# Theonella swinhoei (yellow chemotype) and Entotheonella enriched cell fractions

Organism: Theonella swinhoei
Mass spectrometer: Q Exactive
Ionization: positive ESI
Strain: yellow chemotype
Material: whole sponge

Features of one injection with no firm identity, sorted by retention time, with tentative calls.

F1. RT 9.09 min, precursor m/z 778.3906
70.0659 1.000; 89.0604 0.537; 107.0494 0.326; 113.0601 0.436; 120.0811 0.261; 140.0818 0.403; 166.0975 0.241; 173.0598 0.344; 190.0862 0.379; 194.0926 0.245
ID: By mass alone: 120.0811 C8H10N+, 113.0601 C6H9O2+, 107.0494 C7H7O+, 89.0604 C4H9O2+, 70.0659 C4H8N+.

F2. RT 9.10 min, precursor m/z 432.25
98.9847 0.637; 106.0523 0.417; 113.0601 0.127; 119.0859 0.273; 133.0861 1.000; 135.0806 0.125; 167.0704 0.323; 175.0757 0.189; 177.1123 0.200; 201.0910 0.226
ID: By mass alone: 135.0806 C9H11O+, 119.0859 C9H11+, 113.0601 C6H9O2+.

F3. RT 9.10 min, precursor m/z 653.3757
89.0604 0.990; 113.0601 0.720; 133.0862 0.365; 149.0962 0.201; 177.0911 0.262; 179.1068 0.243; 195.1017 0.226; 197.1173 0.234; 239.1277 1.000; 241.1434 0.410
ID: By mass alone: 113.0601 C6H9O2+, 89.0604 C4H9O2+.

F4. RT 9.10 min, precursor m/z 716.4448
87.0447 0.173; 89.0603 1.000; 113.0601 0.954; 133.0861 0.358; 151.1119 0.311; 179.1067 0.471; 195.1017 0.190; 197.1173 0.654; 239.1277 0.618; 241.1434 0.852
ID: By mass alone: 113.0601 C6H9O2+, 89.0603 C4H9O2+, 87.0447 C4H7O2+.

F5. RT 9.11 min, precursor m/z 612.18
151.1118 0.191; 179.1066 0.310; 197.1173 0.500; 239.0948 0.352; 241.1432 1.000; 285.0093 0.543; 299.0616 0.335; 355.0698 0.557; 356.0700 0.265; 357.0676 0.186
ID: Likely siloxane background ion.

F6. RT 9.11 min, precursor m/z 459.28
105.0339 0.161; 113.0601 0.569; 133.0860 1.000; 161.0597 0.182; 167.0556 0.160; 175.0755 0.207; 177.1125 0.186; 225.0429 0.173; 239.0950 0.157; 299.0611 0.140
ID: By mass alone: 113.0601 C6H9O2+.

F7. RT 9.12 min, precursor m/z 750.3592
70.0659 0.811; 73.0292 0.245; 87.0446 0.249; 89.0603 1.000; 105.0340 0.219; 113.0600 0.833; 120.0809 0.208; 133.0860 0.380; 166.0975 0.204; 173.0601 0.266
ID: By mass alone: 120.0809 C8H10N+, 113.0600 C6H9O2+, 89.0603 C4H9O2+, 87.0446 C4H7O2+, 73.0292 C3H5O2+, 70.0659 C4H8N+.

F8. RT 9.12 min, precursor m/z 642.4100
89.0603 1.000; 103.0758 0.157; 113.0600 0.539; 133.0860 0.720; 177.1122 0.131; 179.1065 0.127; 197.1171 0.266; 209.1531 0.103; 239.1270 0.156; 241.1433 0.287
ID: By mass alone: 113.0600 C6H9O2+, 103.0758 C5H11O2+, 89.0603 C4H9O2+.

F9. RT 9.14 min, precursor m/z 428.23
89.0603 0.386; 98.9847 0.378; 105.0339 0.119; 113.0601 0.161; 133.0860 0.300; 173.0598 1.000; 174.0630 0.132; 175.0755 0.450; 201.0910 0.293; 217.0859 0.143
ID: By mass alone: 113.0601 C6H9O2+, 89.0603 C4H9O2+.

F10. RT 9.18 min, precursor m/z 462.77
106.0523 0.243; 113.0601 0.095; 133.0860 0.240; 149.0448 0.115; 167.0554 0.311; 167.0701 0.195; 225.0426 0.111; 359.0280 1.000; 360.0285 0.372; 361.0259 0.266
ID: Likely siloxane background ion.

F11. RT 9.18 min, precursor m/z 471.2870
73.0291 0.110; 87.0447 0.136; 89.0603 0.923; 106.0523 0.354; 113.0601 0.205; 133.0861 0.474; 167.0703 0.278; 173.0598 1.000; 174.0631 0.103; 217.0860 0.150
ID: By mass alone: 113.0601 C6H9O2+, 89.0603 C4H9O2+, 87.0447 C4H7O2+, 73.0291 C3H5O2+.

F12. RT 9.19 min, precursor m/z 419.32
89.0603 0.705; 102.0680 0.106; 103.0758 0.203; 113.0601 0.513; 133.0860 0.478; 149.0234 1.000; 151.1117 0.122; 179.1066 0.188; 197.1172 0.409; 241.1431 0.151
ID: By mass alone: 113.0601 C6H9O2+, 103.0758 C5H11O2+, 89.0603 C4H9O2+.

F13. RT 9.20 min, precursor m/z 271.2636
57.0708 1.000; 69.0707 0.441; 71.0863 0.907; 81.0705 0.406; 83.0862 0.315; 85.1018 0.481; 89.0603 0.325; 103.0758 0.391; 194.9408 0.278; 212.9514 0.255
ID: By mass alone: 103.0758 C5H11O2+, 89.0603 C4H9O2+, 85.1018 C6H13+, 83.0862 C6H11+, 71.0863 C5H11+, 69.0707 C5H9+.

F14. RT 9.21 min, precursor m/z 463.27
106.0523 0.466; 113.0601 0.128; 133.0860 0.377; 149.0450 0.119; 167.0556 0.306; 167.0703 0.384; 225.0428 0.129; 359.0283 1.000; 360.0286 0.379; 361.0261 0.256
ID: By mass alone: 113.0601 C6H9O2+.

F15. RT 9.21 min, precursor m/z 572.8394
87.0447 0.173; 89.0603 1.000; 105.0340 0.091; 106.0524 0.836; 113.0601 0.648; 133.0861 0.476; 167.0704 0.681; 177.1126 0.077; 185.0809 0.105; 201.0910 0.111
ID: By mass alone: 113.0601 C6H9O2+, 89.0603 C4H9O2+, 87.0447 C4H7O2+.

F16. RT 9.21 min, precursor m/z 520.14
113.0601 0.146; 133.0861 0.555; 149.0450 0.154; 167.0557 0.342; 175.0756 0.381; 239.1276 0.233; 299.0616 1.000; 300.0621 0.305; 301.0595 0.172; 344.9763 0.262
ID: Likely siloxane background ion.

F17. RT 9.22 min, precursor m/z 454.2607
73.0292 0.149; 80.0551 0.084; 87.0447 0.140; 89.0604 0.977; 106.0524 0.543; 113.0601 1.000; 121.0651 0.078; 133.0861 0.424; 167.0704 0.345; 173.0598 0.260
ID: By mass alone: 121.0651 C8H9O+, 113.0601 C6H9O2+, 89.0604 C4H9O2+, 87.0447 C4H7O2+, 73.0292 C3H5O2+.

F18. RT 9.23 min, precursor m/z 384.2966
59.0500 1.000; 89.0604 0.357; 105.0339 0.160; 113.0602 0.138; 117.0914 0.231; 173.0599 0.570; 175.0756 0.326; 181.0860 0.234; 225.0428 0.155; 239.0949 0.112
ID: By mass alone: 117.0914 C6H13O2+, 113.0602 C6H9O2+, 89.0604 C4H9O2+.

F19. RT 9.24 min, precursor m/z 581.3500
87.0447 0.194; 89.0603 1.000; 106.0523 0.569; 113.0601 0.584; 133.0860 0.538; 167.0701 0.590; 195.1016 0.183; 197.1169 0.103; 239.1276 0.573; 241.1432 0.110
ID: By mass alone: 113.0601 C6H9O2+, 89.0603 C4H9O2+, 87.0447 C4H7O2+.

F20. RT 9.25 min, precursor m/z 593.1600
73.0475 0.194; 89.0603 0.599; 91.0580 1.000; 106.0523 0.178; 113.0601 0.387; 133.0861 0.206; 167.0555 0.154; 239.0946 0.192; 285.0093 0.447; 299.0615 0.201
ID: By mass alone: 113.0601 C6H9O2+, 89.0603 C4H9O2+.

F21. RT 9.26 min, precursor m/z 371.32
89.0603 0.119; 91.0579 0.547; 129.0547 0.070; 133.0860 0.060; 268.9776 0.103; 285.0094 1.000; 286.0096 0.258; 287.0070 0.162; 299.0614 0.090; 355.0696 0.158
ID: Likely siloxane background ion.

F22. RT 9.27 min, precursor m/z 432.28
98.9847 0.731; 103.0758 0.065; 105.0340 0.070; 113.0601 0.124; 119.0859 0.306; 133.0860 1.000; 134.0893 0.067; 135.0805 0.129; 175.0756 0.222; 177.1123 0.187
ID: By mass alone: 119.0859 C9H11+, 113.0601 C6H9O2+, 103.0758 C5H11O2+.

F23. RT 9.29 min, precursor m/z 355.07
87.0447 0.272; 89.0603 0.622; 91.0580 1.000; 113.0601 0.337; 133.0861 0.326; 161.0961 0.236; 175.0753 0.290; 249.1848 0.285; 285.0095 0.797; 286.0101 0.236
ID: By mass alone: 113.0601 C6H9O2+, 89.0603 C4H9O2+, 87.0447 C4H7O2+.

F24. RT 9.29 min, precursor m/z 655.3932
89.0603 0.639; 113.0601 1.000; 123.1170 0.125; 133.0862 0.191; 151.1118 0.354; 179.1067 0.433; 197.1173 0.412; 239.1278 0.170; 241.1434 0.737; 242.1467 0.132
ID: By mass alone: 123.1170 C9H15+, 113.0601 C6H9O2+, 89.0603 C4H9O2+.

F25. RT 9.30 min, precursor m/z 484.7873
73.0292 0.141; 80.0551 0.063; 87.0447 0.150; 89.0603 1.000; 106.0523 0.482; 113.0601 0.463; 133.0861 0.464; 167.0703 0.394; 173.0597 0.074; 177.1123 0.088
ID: By mass alone: 113.0601 C6H9O2+, 89.0603 C4H9O2+, 87.0447 C4H7O2+, 73.0292 C3H5O2+.

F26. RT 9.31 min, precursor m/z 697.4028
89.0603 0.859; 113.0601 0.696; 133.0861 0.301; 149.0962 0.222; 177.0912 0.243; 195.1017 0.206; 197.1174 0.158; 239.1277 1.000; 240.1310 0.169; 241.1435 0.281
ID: By mass alone: 113.0601 C6H9O2+, 89.0603 C4H9O2+.

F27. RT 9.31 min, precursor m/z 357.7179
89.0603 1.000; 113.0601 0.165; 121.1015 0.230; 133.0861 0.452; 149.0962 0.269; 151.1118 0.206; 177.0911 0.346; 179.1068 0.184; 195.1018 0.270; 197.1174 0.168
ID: By mass alone: 121.1015 C9H13+, 113.0601 C6H9O2+, 89.0603 C4H9O2+.

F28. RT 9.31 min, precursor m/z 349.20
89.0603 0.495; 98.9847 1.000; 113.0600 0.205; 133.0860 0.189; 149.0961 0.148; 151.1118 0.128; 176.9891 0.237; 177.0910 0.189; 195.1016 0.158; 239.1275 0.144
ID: By mass alone: 113.0600 C6H9O2+, 89.0603 C4H9O2+.

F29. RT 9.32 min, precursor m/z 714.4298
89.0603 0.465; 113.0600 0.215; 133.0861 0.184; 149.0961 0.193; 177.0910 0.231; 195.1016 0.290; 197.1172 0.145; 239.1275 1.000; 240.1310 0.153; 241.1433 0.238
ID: By mass alone: 113.0600 C6H9O2+, 89.0603 C4H9O2+.

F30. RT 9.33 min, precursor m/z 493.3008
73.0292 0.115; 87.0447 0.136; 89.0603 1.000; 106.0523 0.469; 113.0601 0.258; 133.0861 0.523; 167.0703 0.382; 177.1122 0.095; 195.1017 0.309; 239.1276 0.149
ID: By mass alone: 113.0601 C6H9O2+, 89.0603 C4H9O2+, 87.0447 C4H7O2+, 73.0292 C3H5O2+.

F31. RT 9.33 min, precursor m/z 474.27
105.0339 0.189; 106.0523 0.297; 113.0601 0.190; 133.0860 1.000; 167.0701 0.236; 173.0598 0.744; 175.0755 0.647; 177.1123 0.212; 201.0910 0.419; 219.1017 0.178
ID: By mass alone: 113.0601 C6H9O2+.

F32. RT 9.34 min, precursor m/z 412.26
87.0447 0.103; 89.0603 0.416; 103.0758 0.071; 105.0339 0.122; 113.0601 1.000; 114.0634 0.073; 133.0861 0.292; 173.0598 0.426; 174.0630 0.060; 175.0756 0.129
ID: By mass alone: 113.0601 C6H9O2+, 103.0758 C5H11O2+, 89.0603 C4H9O2+, 87.0447 C4H7O2+.

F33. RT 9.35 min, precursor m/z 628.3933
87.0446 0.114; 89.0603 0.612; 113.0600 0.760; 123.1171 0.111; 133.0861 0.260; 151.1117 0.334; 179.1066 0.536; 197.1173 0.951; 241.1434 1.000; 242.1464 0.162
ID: By mass alone: 123.1171 C9H15+, 113.0600 C6H9O2+, 89.0603 C4H9O2+, 87.0446 C4H7O2+.

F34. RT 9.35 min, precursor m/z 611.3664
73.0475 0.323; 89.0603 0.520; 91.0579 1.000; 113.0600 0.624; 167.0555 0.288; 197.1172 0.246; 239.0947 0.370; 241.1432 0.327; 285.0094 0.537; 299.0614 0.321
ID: By mass alone: 113.0600 C6H9O2+, 89.0603 C4H9O2+.
